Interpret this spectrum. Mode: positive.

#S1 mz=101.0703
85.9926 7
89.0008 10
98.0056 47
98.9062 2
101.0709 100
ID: Tentative composition C4H9N2O+. This scan alone may not settle the call. Retention 14.6 min.

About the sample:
Species: Citrus medica
Mass spectrometer: maXis 4G
Study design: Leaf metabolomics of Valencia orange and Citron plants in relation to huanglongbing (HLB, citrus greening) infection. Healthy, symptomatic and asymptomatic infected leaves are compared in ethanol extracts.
Material: leaf
Extract: ethanol
Strain: Citron
Dataset: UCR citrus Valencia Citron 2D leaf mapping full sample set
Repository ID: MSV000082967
